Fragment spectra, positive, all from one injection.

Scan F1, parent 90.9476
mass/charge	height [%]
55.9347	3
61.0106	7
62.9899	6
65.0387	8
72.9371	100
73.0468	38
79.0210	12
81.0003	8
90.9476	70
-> Precursor loses H2O to 72.9371. Retention time: 5.2 min.

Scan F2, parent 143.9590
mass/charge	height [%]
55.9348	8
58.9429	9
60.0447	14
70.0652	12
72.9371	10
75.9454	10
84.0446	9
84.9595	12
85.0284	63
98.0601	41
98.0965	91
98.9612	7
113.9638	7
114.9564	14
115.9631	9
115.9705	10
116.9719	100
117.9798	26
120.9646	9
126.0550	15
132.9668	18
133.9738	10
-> Likely inorganic or metal-containing ion. Retention time: 5.2 min.

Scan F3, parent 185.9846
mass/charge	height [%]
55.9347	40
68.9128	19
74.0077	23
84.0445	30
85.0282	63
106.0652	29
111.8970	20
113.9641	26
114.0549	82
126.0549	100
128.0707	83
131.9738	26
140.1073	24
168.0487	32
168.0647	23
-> Likely iron adduct ion: FeC5H8NO3+. This scan alone may not settle the call. Retention time: 5.2 min.

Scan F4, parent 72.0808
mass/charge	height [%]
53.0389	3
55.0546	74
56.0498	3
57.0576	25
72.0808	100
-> Likely formula C4H9N ([M+H]+, ion C4H10N+). Retention time: 5.2 min.
Possible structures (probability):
Pyrrolidine, C1CCNC1 as [M+H]+, p=0.19
1-amino-2-methylpropan-2-ol, CC(C)(O)CN as [M+H-H2O]+, p=0.05
something else, p=0.76
Peaks:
72.0808 C4H10N+ precursor
55.0546 C4H7+ (NH3 lost)

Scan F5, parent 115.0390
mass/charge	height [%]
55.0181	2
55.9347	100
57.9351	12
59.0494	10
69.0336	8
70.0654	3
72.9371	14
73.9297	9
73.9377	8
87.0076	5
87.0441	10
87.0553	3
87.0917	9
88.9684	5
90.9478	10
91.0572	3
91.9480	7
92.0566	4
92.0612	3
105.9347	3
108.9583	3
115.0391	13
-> Ion formula C5H7O3+; adduct and structure open. This scan alone may not settle the call. Some main peaks are unassigned, so the spectrum may be mixed. Retention time: 5.2 min.

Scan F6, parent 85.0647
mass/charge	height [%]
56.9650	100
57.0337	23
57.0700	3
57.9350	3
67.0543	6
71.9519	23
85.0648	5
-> Likely formula C5H8O ([M+H]+, ion C5H9O+). Retention time: 5.2 min.

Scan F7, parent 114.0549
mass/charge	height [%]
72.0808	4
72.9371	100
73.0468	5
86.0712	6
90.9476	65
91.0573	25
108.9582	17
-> Tentative composition C5H8NO2+. Possibly formed in the source. Some main peaks are unassigned, so the spectrum may be mixed. Retention time: 5.2 min.

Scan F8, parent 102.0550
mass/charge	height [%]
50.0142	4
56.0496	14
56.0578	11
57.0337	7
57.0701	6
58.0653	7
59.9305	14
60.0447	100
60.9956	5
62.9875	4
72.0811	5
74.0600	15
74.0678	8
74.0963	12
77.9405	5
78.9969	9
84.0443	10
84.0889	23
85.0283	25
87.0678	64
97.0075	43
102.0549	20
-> Ion formula C4H8NO2+; adduct and structure open. Retention time: 5.2 min.

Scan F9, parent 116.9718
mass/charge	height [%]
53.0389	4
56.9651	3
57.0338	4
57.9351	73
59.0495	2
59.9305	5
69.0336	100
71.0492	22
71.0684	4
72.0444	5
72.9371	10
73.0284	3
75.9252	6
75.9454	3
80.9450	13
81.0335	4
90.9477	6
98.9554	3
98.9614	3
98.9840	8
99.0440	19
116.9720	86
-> Likely inorganic or metal-containing ion. This scan alone may not settle the call. Retention time: 5.3 min.

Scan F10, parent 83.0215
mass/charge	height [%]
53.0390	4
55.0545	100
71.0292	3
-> Likely formula CH4N2O ([M+Na]+, ion CH4N2NaO+). Retention time: 5.3 min.

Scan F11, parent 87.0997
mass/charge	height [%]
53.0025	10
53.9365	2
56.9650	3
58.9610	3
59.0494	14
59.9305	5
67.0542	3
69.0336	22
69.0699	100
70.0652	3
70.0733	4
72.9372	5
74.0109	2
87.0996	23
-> Ion formula C5H12N+; adduct and structure open. What was isolated is the M+1 isotope of that ion. Retention time: 5.3 min.

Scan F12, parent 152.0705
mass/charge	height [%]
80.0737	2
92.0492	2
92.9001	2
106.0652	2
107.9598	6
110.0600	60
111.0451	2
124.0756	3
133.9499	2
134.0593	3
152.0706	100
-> Likely Acetaminophen, CC(=O)Nc1ccc(O)cc1 (C8H9NO2, [M+H]+). Retention time: 5.3 min.
Possible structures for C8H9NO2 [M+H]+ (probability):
Acetaminophen, CC(=O)Nc1ccc(O)cc1, p=0.82
something else, p=0.18
Peaks:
152.0706 C8H10NO2+ precursor
134.0593 C8H8NO+ (H2O lost)
124.0756 C7H10NO+ (CO lost)
110.0600 C6H8NO+ (C2H2O lost)

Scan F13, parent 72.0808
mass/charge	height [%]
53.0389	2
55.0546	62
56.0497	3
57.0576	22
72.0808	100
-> Likely formula C4H9N ([M+H]+, ion C4H10N+). Retention time: 5.3 min.
Possible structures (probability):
Pyrrolidine, C1CCNC1 as [M+H]+, p=0.19
1-amino-2-methylpropan-2-ol, CC(C)(O)CN as [M+H-H2O]+, p=0.05
something else, p=0.76
Peaks:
72.0808 C4H10N+ precursor
56.0497 C3H6N+ (CH4 lost)
55.0546 C4H7+ (NH3 lost)

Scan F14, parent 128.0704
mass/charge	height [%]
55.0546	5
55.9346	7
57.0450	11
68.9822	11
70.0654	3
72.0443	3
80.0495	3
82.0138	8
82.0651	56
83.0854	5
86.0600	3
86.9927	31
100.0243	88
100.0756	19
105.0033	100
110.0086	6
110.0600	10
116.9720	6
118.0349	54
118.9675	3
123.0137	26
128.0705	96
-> Tentative composition C6H10NO2+. Retention time: 5.3 min.

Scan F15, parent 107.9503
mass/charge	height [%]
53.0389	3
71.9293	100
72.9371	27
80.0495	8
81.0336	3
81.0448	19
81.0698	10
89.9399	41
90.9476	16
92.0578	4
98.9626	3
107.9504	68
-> Likely inorganic or metal-containing ion. Retention time: 5.4 min.

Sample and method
Organism: Homo sapiens
Method: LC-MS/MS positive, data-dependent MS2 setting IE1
Material: plasma (reference material SRM 1950)
Project: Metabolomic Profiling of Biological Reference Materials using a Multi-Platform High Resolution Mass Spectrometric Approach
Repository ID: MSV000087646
